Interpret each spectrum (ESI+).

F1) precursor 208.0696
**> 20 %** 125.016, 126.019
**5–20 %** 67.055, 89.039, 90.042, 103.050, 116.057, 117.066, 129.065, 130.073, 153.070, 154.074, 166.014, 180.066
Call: No formula scored well. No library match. The spectrum may be mixed. Retention 214 s. Collision energy 53.

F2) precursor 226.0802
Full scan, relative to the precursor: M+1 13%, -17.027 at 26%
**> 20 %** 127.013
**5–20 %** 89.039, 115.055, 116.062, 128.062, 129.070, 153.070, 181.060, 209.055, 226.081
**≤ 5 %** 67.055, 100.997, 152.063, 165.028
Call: Composition C12H15ClNO+; not identified further. The selected precursor is its M+2 isotope peak. Retention 216 s. Collision energy 53.

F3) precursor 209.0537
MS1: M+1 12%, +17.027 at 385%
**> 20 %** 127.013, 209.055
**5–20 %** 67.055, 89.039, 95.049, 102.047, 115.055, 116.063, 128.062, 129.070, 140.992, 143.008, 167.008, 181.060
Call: Composition C12H12ClO+; not identified further. The selected precursor is its M+2 isotope peak. Retention 217 s. Collision energy 53.

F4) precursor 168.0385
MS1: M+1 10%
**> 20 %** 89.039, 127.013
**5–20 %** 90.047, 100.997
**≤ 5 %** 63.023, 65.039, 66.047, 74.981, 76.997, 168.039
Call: Composition C9H9ClN+; not identified further. The selected precursor is its M+2 isotope peak. Retention 217 s. Collision energy 53.

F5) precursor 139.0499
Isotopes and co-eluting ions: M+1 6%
**> 20 %** 75.023, 78.034 [C5H4N+], 79.042 [C5H5N+•], 95.037 [C5H5NO+•], 106.029, 139.051 [C6H7N2O2+ (precursor)]
**5–20 %** 86.980, 96.045 [C5H6NO+], 111.000, 112.039 [C5H6NO2+], 122.024 [C6H4NO2+], 122.048 [C6H6N2O+•], 129.011, 129.932
Call: Tentatively Nicotinamide N-oxide, NC(=O)c1ccc[n+]([O-])c1 (C6H6N2O2, [M+H]+). Class: Pyridines and derivatives. (p = 0.64). Retention 217 s. Collision energy 53.
Structure candidates for C6H6N2O2 [M+H]+, most likely first: Nicotinamide N-oxide, NC(=O)c1ccc[n+]([O-])c1 (64%); para-Benzoquinone dioxime, ON=C1C=CC(=NO)C=C1 (4%); other (32%)

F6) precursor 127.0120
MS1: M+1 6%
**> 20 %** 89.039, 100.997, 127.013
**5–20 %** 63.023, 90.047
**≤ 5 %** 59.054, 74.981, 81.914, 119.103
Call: Composition C7H6Cl+; not identified further. The selected precursor is its M+2 isotope peak. (p = 0.95). Retention 220 s. Collision energy 53.

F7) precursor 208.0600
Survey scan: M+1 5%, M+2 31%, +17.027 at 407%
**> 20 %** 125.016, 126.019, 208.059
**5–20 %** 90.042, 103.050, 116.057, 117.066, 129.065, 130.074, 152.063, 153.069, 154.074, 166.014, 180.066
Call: Composition C12H12ClO+; not identified further. The selected precursor is its M+1 isotope peak. Retention 220 s. Collision energy 53.

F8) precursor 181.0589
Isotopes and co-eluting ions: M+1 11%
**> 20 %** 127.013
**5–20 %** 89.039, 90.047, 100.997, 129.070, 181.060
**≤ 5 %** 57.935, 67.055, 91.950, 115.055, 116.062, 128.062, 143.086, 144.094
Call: Composition C11H12Cl+; not identified further. The selected precursor is its M+2 isotope peak. Retention 220 s. Collision energy 53.

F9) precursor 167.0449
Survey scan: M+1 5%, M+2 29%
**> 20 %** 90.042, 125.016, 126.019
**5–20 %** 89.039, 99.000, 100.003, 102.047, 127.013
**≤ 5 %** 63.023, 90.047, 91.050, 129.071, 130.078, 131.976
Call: Composition C9H9ClN+; not identified further. The selected precursor is its M+1 isotope peak. Retention 223 s. Collision energy 53.

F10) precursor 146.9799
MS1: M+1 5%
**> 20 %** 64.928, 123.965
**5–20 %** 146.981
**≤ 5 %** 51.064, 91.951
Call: Reads as inorganic or metal-containing ion. (p = 0.65). Retention 224 s. Collision energy 53.

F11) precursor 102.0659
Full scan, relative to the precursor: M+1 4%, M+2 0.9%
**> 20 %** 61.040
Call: Composition C3H8N3O+; not identified further. This scan alone may not settle the call. (p = 0.98). Retention 226 s. Collision energy 53.

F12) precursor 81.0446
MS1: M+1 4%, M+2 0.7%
**> 20 %** 53.998, 54.034 [C3H4N+], 81.045 [C4H5N2+ (precursor)]
**5–20 %** 52.066, 57.055
Call: Ion C4H5N2+, likely [M+H]+ of C4H4N2; structure open. (p = 0.88). Retention 226 s. Collision energy 53.
Structure candidates, most likely first: Pyrimidine, c1cncnc1 as [M+H]+ (18%); 1H-imidazol-5-ylmethanol, OCc1cnc[nH]1 as [M+H-H2O]+ (7%); Pyrazine, c1cnccn1 as [M+H]+ (3%); other (72%)

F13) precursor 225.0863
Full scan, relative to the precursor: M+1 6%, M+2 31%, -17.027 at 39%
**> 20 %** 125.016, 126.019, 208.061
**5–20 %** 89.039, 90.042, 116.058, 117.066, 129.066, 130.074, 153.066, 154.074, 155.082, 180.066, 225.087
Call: Composition C12H15ClNO+; not identified further. The selected precursor is its M+1 isotope peak. Retention 226 s. Collision energy 53.

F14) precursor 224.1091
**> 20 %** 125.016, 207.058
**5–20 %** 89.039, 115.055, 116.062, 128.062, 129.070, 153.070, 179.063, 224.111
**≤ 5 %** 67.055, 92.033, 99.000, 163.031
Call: No formula scored well. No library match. The spectrum may be mixed. Retention 227 s. Collision energy 53.

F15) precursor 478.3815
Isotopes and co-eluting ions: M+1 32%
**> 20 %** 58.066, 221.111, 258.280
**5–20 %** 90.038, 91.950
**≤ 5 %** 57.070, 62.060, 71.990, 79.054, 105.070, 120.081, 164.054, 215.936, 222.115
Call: Tentative formulas, best first: C28H52N3OS+ (score 0.20, explains 80%). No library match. Retention 227 s. Collision energy 53.

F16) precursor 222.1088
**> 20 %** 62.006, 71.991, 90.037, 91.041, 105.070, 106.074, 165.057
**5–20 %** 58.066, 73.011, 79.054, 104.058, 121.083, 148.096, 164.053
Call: No formula scored well. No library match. The spectrum may be mixed. Retention 230 s. Collision energy 53.

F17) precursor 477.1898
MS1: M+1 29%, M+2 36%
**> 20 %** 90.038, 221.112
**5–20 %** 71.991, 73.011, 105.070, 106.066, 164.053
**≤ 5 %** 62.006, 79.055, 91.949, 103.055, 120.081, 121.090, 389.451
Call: Tentative formulas, best first: C20H33N2O9S+ (score 0.53, explains 92%). If C20H33N2O9S+: main product ions: 221.112 C12H17N2S+, 164.053 C9H10NS+, 120.081 C8H10N+, 106.066 C7H8N+, 105.070 C8H9+, 90.038 C3H8NS+, 73.011 C3H5S+, 71.991 C2H2NS+, 62.006 CH4NS+. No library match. Retention 230 s. Collision energy 53.

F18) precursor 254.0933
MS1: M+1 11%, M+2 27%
**> 20 %** 115.055 [C9H7+], 125.016 [C7H6Cl+], 128.062 [C10H8+•], 141.070 [C11H9+], 142.078 [C11H10+•], 152.063 [C12H8+•], 163.032 [C10H8Cl+], 177.047 [C11H10Cl+], 205.042 [C12H10ClO+], 254.094 [C13H17ClNO2+ (precursor)]
**5–20 %** 102.047 [C8H6+•], 116.062 [C9H8+•], 145.065 [C10H9O+], 179.026 [C10H8ClO+]
Call: Ion C13H17ClNO2+, likely [M+H]+ of C13H16ClNO2; structure open. (p = 0.76). Retention 230 s. Collision energy 53.
Structure candidates for C13H16ClNO2 [M+H]+, most likely first: 4-Hydroxyketamine, CNC1(c2ccccc2Cl)CC(O)CCC1=O (10%); Cyclohexanone, 2-(2-chlorophenyl)-6-hydroxy-2-(methylamino), CNC1(c2ccccc2Cl)CCCC(O)C1=O (10%); CNC1(c2ccccc2Cl)CCC(O)CC1=O (9%); other (71%)

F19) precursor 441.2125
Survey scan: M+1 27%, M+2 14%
**> 20 %** 71.991 [C2H2NS+], 91.054 [C7H7+], 91.951, 105.070 [C8H9+], 130.840, 164.053 [C9H10NS+], 221.112 [C12H17N2S+], 304.847
Call: Tentative composition C24H33N4S2+. (p = 0.81). Retention 230 s. Collision energy 53.

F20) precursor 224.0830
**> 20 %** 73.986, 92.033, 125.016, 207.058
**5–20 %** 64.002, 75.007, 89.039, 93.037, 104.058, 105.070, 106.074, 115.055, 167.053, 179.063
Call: Tentative composition C12H15ClNO+. The spectrum may be mixed. Retention 233 s. Collision energy 53.

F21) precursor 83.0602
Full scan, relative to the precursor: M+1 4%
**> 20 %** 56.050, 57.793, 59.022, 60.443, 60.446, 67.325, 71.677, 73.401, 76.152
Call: Composition C4H7N2+; not identified further. This scan alone may not settle the call. Some main peaks are unassigned, so the spectrum may be mixed. Retention 233 s. Collision energy 53.

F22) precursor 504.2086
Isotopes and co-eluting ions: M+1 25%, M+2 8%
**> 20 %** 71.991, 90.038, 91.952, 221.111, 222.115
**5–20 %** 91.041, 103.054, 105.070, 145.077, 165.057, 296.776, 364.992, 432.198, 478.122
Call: No formula scored well. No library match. Retention 233 s. Collision energy 53.

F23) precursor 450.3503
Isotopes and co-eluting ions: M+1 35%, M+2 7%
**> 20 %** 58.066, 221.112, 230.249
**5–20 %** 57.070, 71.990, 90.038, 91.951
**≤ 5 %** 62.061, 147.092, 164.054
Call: Tentative formulas, best first: C26H48N3OS+ (score 0.46, explains 92%). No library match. Retention 233 s. Collision energy 53.

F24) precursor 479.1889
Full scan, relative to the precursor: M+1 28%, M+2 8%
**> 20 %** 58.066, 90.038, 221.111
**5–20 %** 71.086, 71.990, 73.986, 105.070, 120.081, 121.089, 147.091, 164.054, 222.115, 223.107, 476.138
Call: No formula scored well. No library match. Retention 233 s. Collision energy 53.

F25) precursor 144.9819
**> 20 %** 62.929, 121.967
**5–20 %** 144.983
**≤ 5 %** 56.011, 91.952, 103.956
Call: Reads as inorganic or metal-containing ion. (p = 0.80). Retention 233 s. Collision energy 53.

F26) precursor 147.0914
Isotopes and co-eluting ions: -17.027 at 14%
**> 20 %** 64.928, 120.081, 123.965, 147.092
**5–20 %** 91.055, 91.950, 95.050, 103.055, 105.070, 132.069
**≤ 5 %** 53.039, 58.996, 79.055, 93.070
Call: Tentative composition C9H11N2+. Some main peaks are unassigned, so the spectrum may be mixed. Retention 233 s. Collision energy 53.

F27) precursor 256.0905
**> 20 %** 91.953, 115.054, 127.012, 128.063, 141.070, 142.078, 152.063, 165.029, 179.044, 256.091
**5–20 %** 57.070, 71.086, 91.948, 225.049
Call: Tentative composition C13H17ClNO2+. The selected precursor is its M+2 isotope peak. (p = 0.64). Retention 234 s. Collision energy 53.

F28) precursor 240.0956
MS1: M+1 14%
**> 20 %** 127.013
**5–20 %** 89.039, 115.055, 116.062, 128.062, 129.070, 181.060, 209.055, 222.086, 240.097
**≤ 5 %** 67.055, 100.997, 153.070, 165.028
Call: Composition C13H17ClNO+; not identified further. The selected precursor is its M+2 isotope peak. Retention 236 s. Collision energy 53.

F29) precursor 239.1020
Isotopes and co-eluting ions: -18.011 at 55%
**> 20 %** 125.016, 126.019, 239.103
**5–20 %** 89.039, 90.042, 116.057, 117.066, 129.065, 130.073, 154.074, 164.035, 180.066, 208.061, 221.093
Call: Composition C13H17ClNO+; not identified further. The selected precursor is its M+1 isotope peak. Retention 236 s. Collision energy 53.

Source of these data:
Organism or sample type: Rattus norvegicus
Mass spectrometer: Thermo Q Exactive Orbitrap
Time: 3 weeks treatment
Health: control (group housed)
Material: serum
Treatment: vehicle (saline)
This injection: chromatography: HILIC; SeQuant ZIC-HILIC (150 x 2.1mm,5um); group: Control
Study: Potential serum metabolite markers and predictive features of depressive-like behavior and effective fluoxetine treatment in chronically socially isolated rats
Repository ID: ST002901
